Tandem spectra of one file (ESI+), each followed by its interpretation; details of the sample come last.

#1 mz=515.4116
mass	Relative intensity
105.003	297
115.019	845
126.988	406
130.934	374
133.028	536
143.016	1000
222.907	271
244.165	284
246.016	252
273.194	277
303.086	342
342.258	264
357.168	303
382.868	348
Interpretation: Ion formula probably C30H59O4S+. Some main peaks are unassigned, so the spectrum may be mixed. Retention 358 s.

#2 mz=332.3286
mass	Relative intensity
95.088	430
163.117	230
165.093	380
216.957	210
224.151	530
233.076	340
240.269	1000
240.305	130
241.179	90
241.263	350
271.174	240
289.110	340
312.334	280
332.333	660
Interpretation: [M]+ of C23H42N; a weak lead is Benzyl-dimethyl-tetradecylammonium, CCCCCCCCCCCCCC[N+](C)(C)Cc1ccccc1 or something close to it. Some main peaks are unassigned, so the spectrum may be mixed. Retention 360 s.

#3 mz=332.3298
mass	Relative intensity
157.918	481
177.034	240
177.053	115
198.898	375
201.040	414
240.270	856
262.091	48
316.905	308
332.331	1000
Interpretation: [M]+ of C23H42N; a weak lead is Benzyl-dimethyl-tetradecylammonium, CCCCCCCCCCCCCC[N+](C)(C)Cc1ccccc1 or something close to it. Retention 361 s.

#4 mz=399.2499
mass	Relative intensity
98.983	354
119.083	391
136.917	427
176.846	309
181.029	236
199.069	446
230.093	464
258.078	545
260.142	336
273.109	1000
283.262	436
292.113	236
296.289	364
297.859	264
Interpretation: [M+H]+ of C18H39O7P; best candidate, uncertain: Tri(butoxyethyl)phosphate, CCCCOCCOP(=O)(OCCOCCCC)OCCOCCCC. Some main peaks are unassigned, so the spectrum may be mixed. Retention 367 s.

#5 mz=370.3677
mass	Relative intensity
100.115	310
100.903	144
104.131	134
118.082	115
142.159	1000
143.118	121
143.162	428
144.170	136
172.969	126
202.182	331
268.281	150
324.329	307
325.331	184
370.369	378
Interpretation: Ion formula probably C23H48NO2+. Retention 368 s.

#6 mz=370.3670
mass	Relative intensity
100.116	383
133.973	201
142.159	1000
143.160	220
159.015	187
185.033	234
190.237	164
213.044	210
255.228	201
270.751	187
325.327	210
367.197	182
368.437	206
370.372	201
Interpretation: Ion formula probably C23H48NO2+. A better scan would help confirm this. Some main peaks are unassigned, so the spectrum may be mixed. Retention 370 s.

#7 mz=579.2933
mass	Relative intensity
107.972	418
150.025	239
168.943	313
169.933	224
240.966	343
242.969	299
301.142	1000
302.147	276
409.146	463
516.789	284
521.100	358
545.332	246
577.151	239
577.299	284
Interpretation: Ion formula probably C32H44NaO8+. A better scan would help confirm this. Some main peaks are unassigned, so the spectrum may be mixed. Retention 380 s.

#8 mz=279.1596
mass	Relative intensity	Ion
94.969	91
105.074	62
120.040	87
121.026	178
122.026	68
128.860	85
143.103	70
149.024	1000	C8H5O3+
149.993	70
150.025	186
150.992	110
156.896	99
166.965	114
249.134	97
Interpretation: Likely formula C16H22O4 ([M+H]+, ion C16H23O4+). Class: Benzene and substituted derivatives. Confidence 0.87. Retention 380 s.
Candidates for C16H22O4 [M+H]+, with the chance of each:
- Dibutyl phthalate, CCCCOC(=O)c1ccccc1C(=O)OCCCC: 30%
- Diisobutyl phthalate, CC(C)COC(=O)c1ccccc1C(=O)OCC(C)C: 4%
- something else: 66%

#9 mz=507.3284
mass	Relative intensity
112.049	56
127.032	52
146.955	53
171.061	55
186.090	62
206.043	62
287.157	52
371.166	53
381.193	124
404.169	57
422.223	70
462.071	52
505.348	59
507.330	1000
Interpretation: Ion formula probably C29H47O7+. A better scan would help confirm this. Retention 382 s.

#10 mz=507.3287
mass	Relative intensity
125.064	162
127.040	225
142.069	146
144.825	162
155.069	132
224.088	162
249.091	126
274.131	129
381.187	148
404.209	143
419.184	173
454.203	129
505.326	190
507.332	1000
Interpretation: Ion formula probably C29H47O7+. A better scan would help confirm this. Some main peaks are unassigned, so the spectrum may be mixed. Retention 384 s.

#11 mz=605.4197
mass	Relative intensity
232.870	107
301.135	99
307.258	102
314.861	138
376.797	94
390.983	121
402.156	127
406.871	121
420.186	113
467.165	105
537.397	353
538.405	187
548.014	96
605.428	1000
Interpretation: Ion formula probably C30H62NaO10+. Another ion of the same compound would help confirm this. Retention 390 s.

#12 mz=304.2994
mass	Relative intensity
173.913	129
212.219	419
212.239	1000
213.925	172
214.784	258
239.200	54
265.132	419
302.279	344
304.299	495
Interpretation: Ion formula probably C21H38N+. Some main peaks are unassigned, so the spectrum may be mixed. Retention 451 s.

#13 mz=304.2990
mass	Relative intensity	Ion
212.236	1000	C14H30N+
259.122	173
264.173	347
272.122	122
Interpretation: Likely Benzododecinium, CCCCCCCCCCCC[N+](C)(C)Cc1ccccc1 or a close isomer (C21H38N, [M]+). Confidence 0.84. Retention 463 s.
Candidates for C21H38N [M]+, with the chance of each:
- Benzododecinium, CCCCCCCCCCCC[N+](C)(C)Cc1ccccc1: 43%
- something else: 57%

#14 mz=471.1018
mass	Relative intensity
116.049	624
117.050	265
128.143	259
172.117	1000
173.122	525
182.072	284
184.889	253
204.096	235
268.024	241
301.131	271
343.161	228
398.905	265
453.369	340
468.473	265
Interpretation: Losses from the precursor: C8H13NO5 to 268.024. Small ions: 128.143 C8H18N+. Retention 464 s.

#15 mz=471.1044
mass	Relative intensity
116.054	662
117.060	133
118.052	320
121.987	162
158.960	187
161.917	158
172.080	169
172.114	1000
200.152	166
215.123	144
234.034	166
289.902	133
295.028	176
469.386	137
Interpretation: Formula candidates: C19H23N2O10S+, score 0.13. Retention 464 s.

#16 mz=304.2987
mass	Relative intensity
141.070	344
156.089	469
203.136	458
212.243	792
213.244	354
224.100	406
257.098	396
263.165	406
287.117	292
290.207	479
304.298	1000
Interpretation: Ion formula probably C21H38N+. Some main peaks are unassigned, so the spectrum may be mixed. Retention 466 s.

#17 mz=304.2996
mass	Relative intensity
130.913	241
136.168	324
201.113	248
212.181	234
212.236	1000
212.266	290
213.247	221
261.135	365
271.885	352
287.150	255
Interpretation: Ion formula probably C21H38N+. Some main peaks are unassigned, so the spectrum may be mixed. Retention 468 s.

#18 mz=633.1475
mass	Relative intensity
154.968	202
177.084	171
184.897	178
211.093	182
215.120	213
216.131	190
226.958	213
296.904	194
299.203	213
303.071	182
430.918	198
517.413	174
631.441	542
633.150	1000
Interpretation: Ion formula probably C27H30NaO16+. A better scan would help confirm this. Retention 470 s.

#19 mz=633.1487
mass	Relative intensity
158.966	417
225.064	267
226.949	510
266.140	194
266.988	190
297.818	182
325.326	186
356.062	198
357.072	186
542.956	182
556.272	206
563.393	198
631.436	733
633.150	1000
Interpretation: Ion formula probably C27H30NaO16+. A better scan would help confirm this. Retention 471 s.

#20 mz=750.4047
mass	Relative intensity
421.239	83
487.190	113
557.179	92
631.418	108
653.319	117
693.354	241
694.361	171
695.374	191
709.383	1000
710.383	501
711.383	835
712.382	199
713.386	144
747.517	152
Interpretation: Formula candidates: C39H60NO13+, score 0.18. Retention 471 s.

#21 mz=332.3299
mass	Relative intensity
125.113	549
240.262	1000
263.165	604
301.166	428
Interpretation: Ion formula probably C23H42N+. Some main peaks are unassigned, so the spectrum may be mixed. Retention 472 s.

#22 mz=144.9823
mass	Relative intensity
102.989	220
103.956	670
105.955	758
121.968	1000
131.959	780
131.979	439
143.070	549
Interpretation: Probably not a sample metabolite as such: iron adduct ion, FeC3H7NO2+. Confidence 0.95. Retention 473 s.

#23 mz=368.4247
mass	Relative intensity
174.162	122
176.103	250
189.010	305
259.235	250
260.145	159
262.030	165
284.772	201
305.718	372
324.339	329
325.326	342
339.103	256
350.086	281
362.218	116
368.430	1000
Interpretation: Not annotated. Retention 474 s.

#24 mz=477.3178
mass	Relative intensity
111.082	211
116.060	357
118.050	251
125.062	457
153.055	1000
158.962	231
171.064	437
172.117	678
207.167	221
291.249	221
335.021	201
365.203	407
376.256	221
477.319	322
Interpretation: Ion formula probably C26H46NaO6+. A better scan would help confirm this. Retention 480 s.

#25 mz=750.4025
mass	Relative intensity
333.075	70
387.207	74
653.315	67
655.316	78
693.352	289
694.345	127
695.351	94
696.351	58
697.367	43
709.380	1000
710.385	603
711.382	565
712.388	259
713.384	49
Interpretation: Losses from the precursor: C4H8 to 694.345. Formula candidates: C39H60NO13+, score 0.16; C37H61NNaO13+, score 0.10. Retention 481 s.

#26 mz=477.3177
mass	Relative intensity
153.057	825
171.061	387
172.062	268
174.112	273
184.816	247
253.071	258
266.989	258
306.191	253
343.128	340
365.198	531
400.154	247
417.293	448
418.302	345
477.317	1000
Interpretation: Ion formula probably C26H46NaO6+. A better scan would help confirm this. Some main peaks are unassigned, so the spectrum may be mixed. Retention 481 s.

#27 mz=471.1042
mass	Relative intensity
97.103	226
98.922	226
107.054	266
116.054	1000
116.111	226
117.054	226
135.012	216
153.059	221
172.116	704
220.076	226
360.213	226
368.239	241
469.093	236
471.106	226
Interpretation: Small ions: 97.103 C7H13+. Formula candidates: C19H23N2O10S+, score 0.09. Retention 481 s.

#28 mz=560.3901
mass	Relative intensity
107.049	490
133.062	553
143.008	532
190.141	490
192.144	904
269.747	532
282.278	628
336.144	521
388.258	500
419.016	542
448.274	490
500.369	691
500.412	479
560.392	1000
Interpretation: Ion formula probably C31H55NNaO6+. A better scan would help confirm this. Retention 482 s.

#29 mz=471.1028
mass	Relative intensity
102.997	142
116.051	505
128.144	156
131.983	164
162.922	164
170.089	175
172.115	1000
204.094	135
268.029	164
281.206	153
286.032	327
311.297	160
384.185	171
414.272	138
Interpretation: Losses from the precursor: C8H13NO5 to 268.029. Small ions: 128.144 C8H18N+. Retention 483 s.

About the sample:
Acquired on: maXis
Run type: standard
Method: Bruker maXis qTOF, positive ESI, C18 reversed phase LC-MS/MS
Title: NIH Natural Products Library
MassIVE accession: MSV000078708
